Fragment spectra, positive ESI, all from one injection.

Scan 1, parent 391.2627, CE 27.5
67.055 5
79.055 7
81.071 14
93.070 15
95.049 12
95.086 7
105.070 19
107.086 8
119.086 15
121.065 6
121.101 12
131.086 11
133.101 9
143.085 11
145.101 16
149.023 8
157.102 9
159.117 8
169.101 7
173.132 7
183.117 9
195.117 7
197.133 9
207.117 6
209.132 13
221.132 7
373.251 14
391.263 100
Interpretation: Tentative composition C27H35O2+.
Peak formulas, by exact mass: m/z 67.055 C5H7+ | m/z 79.055 C6H7+ | m/z 81.071 C6H9+ | m/z 93.070 C7H9+ | m/z 95.049 C6H7O+ | m/z 95.086 C7H11+ | m/z 105.070 C8H9+ | m/z 107.086 C8H11+ | m/z 119.086 C9H11+ | m/z 121.065 C8H9O+ | m/z 121.101 C9H13+ | m/z 131.086 C10H11+ | m/z 133.101 C10H13+ | m/z 143.085 C11H11+ | m/z 145.101 C11H13+ | m/z 157.102 C12H13+ | m/z 159.117 C12H15+ | m/z 169.101 C13H13+ | m/z 173.132 C13H17+ | m/z 183.117 C14H15+ | m/z 195.117 C15H15+ | m/z 197.133 C15H17+ | m/z 207.117 C16H15+ | m/z 209.132 C16H17+ | m/z 221.132 C17H17+ | m/z 391.263 C27H35O2+ (precursor)

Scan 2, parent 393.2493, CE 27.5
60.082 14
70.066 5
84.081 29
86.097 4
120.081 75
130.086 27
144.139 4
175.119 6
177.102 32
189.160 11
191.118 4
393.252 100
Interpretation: Tentative composition C20H33N4O4+.
Peak formulas, by exact mass: m/z 60.082 C3H10N+ | m/z 70.066 C4H8N+ | m/z 84.081 C5H10N+ | m/z 86.097 C5H12N+ | m/z 120.081 C8H10N+ | m/z 130.086 C6H12NO2+ | m/z 144.139 C8H18NO+ | m/z 175.119 C6H15N4O2+ | m/z 177.102 C10H13N2O+ | m/z 189.160 C9H21N2O2+ | m/z 191.118 C11H15N2O+ | m/z 393.252 C20H33N4O4+ (precursor)
Structure candidates for C20H32N4O4 [M+H]+, most likely first: 11% C[N+](C)(C)CCCCC(NC(=O)C(Cc1ccccc1)NC(=O)CN)C(=O)[O-] (in silico) | 89% something else

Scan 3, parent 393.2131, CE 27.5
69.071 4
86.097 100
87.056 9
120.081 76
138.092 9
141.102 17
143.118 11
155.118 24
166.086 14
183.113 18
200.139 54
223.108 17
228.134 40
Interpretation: Tentatively Asn-Ile-Phe, CCC(C)C(NC(=O)C(N)CC(N)=O)C(=O)NC(Cc1ccccc1)C(=O)O or a related isomer (C19H28N4O5, [M+H]+). Class: Polypeptides.
Peak formulas, by exact mass: m/z 69.071 C5H9+ | m/z 86.097 C5H12N+ | m/z 87.056 C3H7N2O+ | m/z 120.081 C8H10N+ | m/z 138.092 C8H12NO+ | m/z 141.102 C7H13N2O+ | m/z 143.118 C7H15N2O+ | m/z 155.118 C8H15N2O+ | m/z 166.086 C9H12NO2+ | m/z 183.113 C9H15N2O2+ | m/z 200.139 C9H18N3O2+ | m/z 223.108 C11H15N2O3+ | m/z 228.134 C10H18N3O3+
Structure candidates for C19H28N4O5 [M+H]+, most likely first: 10% Asn-Ile-Phe, CCC(C)C(NC(=O)C(N)CC(N)=O)C(=O)NC(Cc1ccccc1)C(=O)O | 8% Asn-Leu-Phe, CC(C)CC(NC(=O)C(N)CC(N)=O)C(=O)NC(Cc1ccccc1)C(=O)O | 82% something else

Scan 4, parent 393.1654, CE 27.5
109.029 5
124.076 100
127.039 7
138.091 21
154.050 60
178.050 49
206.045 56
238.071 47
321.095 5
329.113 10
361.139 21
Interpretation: C19H25N2O7+; most likely C19H24N2O7 as [M+H]+. No structure assigned.
Peak formulas, by exact mass: m/z 109.029 C6H5O2+ | m/z 124.076 C7H10NO+ | m/z 127.039 C6H7O3+ | m/z 138.091 C8H12NO+ | m/z 154.050 C7H8NO3+ | m/z 178.050 C9H8NO3+ | m/z 206.045 C10H8NO4+ | m/z 238.071 C11H12NO5+ | m/z 329.113 C17H17N2O5+ | m/z 361.139 C18H21N2O6+

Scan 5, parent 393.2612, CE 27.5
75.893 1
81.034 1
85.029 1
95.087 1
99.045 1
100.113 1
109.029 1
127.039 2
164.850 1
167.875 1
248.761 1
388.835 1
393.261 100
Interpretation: Fragments with one fitting formula: 127.039 C6H7O3+, 109.029 C6H5O2+, 99.045 C5H7O2+, 85.029 C4H5O2+.

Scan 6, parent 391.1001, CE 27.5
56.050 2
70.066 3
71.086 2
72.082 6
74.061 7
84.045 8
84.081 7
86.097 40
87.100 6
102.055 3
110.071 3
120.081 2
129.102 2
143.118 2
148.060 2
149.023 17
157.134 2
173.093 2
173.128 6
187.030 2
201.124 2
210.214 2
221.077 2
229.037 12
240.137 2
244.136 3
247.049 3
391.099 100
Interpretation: Fragments with one fitting formula: 173.128 C8H17N2O2+, 143.118 C7H15N2O+, 129.102 C6H13N2O+, 120.081 C8H10N+, 110.071 C5H8N3+, 102.055 C4H8NO2+, 86.097 C5H12N+, 84.081 C5H10N+, 84.045 C4H6NO+. Commonly read as 86.097 (leucine or isoleucine immonium), 84.081 (lysine or pipecolate immonium), 84.045 (glutamate or glutamine fragment), though other structures fit.

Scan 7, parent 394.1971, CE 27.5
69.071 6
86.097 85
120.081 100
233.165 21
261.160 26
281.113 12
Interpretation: Tentatively Ile-Phe-Asp, CCC(C)C(N)C(=O)NC(Cc1ccccc1)C(=O)NC(CC(=O)O)C(=O)O or a related isomer (C19H27N3O6, [M+H]+). Class: Carboxylic acids and derivatives.
Peak formulas, by exact mass: m/z 69.071 C5H9+ | m/z 86.097 C5H12N+ | m/z 120.081 C8H10N+ | m/z 233.165 C14H21N2O+ | m/z 261.160 C15H21N2O2+ | m/z 281.113 C13H17N2O5+
Structure candidates for C19H27N3O6 [M+H]+, most likely first: 51% Ile-Phe-Asp, CCC(C)C(N)C(=O)NC(Cc1ccccc1)C(=O)NC(CC(=O)O)C(=O)O | 9% Leu-Phe-Asp, CC(C)CC(N)C(=O)NC(Cc1ccccc1)C(=O)NC(CC(=O)O)C(=O)O | 40% something else

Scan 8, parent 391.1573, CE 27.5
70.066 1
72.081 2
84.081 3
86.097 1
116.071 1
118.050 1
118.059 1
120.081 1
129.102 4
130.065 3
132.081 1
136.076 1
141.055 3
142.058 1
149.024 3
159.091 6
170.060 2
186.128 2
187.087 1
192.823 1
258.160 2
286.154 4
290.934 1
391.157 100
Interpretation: Fragments with one fitting formula: 159.091 C10H11N2+, 141.055 C7H9O3+, 136.076 C8H10NO+, 132.081 C9H10N+, 130.065 C9H8N+, 129.102 C6H13N2O+, 120.081 C8H10N+, 118.050 C4H8NO3+, 116.071 C5H10NO2+, 86.097 C5H12N+, 84.081 C5H10N+, 72.081 C4H10N+. Commonly read as 159.091 (tryptophan immonium), 130.065 (indole methylene), 120.081 (phenylalanine immonium), though other structures fit.

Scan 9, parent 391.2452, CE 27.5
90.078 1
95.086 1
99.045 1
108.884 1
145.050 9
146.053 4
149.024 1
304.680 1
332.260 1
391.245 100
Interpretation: Fragments with one fitting formula: 99.045 C5H7O2+, 95.086 C7H11+.

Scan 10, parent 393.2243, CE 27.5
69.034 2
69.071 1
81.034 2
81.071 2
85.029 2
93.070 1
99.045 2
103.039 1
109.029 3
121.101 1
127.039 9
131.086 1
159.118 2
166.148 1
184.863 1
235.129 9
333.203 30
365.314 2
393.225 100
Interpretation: Tentative composition C20H34NaO6+.
Peak formulas, by exact mass: m/z 69.034 C4H5O+ | m/z 69.071 C5H9+ | m/z 81.034 C5H5O+ | m/z 81.071 C6H9+ | m/z 85.029 C4H5O2+ | m/z 93.070 C7H9+ | m/z 99.045 C5H7O2+ | m/z 103.039 C4H7O3+ | m/z 109.029 C6H5O2+ | m/z 121.101 C9H13+ | m/z 127.039 C6H7O3+ | m/z 131.086 C10H11+ | m/z 159.118 C12H15+ | m/z 333.203 C18H30NaO4+ | m/z 393.225 C20H34NaO6+ (precursor)

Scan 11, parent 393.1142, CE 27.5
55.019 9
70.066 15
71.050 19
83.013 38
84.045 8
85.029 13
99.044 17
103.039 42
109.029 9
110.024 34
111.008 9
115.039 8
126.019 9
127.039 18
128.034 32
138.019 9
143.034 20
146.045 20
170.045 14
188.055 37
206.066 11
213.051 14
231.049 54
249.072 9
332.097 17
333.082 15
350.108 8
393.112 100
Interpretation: Precursor loses C6H12O6 to 213.051. Fragments with one fitting formula: 170.045 C7H8NO4+, 146.045 C5H8NO4+, 143.034 C6H7O4+, 128.034 C5H6NO3+, 127.039 C6H7O3+, 126.019 C5H4NO3+, 115.039 C5H7O3+, 111.008 C5H3O3+, 110.024 C5H4NO2+, 109.029 C6H5O2+, 103.039 C4H7O3+, 99.044 C5H7O2+, 84.045 C4H6NO+, 83.013 C4H3O2+.

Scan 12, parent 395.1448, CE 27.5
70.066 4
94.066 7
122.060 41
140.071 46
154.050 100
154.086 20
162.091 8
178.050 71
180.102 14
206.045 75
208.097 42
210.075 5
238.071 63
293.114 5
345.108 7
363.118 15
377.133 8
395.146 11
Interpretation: Tentative composition C18H23N2O8+.
Peak formulas, by exact mass: m/z 70.066 C4H8N+ | m/z 94.066 C6H8N+ | m/z 122.060 C7H8NO+ | m/z 140.071 C7H10NO2+ | m/z 154.050 C7H8NO3+ | m/z 154.086 C8H12NO2+ | m/z 162.091 C10H12NO+ | m/z 178.050 C9H8NO3+ | m/z 180.102 C10H14NO2+ | m/z 206.045 C10H8NO4+ | m/z 208.097 C11H14NO3+ | m/z 210.075 C10H12NO4+ | m/z 238.071 C11H12NO5+ | m/z 293.114 C14H17N2O5+ | m/z 345.108 C17H17N2O6+ | m/z 395.146 C18H23N2O8+ (precursor)

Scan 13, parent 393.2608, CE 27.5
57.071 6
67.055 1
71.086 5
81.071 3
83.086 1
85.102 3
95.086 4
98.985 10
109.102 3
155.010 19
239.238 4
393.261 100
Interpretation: Fragments with one fitting formula: 109.102 C8H13+, 95.086 C7H11+, 83.086 C6H11+.

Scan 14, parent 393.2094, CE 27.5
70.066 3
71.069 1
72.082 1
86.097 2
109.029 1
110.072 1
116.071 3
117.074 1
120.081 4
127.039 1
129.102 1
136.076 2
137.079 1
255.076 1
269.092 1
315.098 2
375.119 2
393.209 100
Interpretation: Fragments with one fitting formula: 136.076 C8H10NO+, 129.102 C6H13N2O+, 127.039 C6H7O3+, 120.081 C8H10N+, 116.071 C5H10NO2+, 110.072 C5H8N3+, 109.029 C6H5O2+, 86.097 C5H12N+. Commonly read as 136.076 (tyrosine immonium), 120.081 (phenylalanine immonium), 110.072 (histidine immonium), though other structures fit.

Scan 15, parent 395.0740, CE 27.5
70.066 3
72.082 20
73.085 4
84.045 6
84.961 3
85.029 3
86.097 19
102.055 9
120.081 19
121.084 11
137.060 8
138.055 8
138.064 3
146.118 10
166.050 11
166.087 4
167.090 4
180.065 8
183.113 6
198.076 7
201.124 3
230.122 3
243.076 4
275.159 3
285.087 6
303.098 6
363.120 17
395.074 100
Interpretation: Fragments with one fitting formula: 166.087 C9H12NO2+, 146.118 C7H16NO2+, 138.055 C7H8NO2+, 120.081 C8H10N+, 102.055 C4H8NO2+, 85.029 C4H5O2+, 84.045 C4H6NO+. Commonly read as 120.081 (phenylalanine immonium), 84.045 (glutamate or glutamine fragment), though other structures fit.

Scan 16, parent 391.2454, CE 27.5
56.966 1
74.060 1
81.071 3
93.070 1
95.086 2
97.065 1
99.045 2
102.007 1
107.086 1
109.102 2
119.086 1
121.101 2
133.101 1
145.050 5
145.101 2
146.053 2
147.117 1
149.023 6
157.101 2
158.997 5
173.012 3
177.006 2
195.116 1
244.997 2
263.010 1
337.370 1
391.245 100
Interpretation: Tentative composition C21H36NaO5+.
Peak formulas, by exact mass: m/z 81.071 C6H9+ | m/z 93.070 C7H9+ | m/z 95.086 C7H11+ | m/z 97.065 C6H9O+ | m/z 99.045 C5H7O2+ | m/z 102.007 C5H3NaO+• | m/z 107.086 C8H11+ | m/z 109.102 C8H13+ | m/z 119.086 C9H11+ | m/z 121.101 C9H13+ | m/z 133.101 C10H13+ | m/z 145.050 C6H9O4+ | m/z 145.101 C11H13+ | m/z 147.117 C11H15+ | m/z 149.023 C8H5O3+ | m/z 157.101 C12H13+ | m/z 391.245 C21H36NaO5+ (precursor)

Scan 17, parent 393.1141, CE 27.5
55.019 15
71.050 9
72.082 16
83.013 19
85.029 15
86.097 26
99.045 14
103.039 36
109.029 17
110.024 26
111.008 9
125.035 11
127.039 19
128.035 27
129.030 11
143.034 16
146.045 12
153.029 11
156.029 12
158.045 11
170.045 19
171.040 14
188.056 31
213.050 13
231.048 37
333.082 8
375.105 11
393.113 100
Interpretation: Precursor loses H2O to 375.105, C6H12O6 to 213.050. Fragments with one fitting formula: 171.040 C6H7N2O4+, 153.029 C6H5N2O3+, 146.045 C5H8NO4+, 128.035 C5H6NO3+, 127.039 C6H7O3+, 125.035 C5H5N2O2+, 111.008 C5H3O3+, 110.024 C5H4NO2+, 109.029 C6H5O2+, 103.039 C4H7O3+, 99.045 C5H7O2+, 86.097 C5H12N+, 83.013 C4H3O2+. Commonly read as 86.097 (leucine or isoleucine immonium), though other structures fit.

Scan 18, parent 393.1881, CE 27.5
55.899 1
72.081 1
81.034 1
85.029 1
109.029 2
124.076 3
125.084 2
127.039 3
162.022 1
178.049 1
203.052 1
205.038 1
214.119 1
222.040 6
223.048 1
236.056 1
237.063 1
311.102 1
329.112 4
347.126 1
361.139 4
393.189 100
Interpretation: Fragments with one fitting formula: 127.039 C6H7O3+, 124.076 C7H10NO+, 109.029 C6H5O2+, 85.029 C4H5O2+, 81.034 C5H5O+, 72.081 C4H10N+.

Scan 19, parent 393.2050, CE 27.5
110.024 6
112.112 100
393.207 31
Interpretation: Tentative formulas, best first: C17H33N2O6S+ (score 0.62, explains 82%). Top candidate: [M+H]+ of C17H32N2O6S. Assuming C17H33N2O6S+: peaks explained: 112.112 C7H14N+, 110.024 C5H4NO2+.

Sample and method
Species named by the depositors: Astragalus membranaceus
Instrument: Q Exactive
Data set: Reference metabolome of Astragalus membranaceus, several tissues, redundant spectra removed
